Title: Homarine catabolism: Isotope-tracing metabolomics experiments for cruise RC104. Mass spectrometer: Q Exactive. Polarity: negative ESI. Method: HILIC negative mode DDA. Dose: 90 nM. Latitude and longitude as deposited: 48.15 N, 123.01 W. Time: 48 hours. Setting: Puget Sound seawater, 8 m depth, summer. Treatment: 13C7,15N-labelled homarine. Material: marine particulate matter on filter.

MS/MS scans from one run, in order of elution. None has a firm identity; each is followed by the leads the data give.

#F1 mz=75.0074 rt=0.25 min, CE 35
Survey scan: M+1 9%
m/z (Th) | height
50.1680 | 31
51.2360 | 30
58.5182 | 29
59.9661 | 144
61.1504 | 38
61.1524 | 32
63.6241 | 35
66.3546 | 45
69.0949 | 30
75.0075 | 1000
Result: Likely inorganic or metal-containing ion. A better scan would help confirm this.

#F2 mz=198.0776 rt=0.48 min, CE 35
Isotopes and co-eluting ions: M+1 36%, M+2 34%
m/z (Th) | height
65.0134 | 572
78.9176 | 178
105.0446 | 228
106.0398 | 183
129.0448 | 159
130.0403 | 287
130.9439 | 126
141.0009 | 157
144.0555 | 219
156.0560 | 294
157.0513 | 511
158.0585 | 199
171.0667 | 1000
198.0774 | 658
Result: Neutral losses: HCN to 171.0667. Small ions: 171.0667 C8H11O4-, 157.0513 C7H9O4-. Formula: undetermined. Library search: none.

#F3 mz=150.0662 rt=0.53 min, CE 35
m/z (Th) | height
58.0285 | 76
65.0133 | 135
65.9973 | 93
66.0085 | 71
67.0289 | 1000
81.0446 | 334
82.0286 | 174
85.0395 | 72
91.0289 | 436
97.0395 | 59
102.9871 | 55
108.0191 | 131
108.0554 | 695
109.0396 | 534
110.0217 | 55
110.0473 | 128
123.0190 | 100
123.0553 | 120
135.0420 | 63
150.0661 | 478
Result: Neutral losses: HCN to 123.0553, C2H2O to 108.0554, C3H6 to 108.0191. Formula: undetermined. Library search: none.
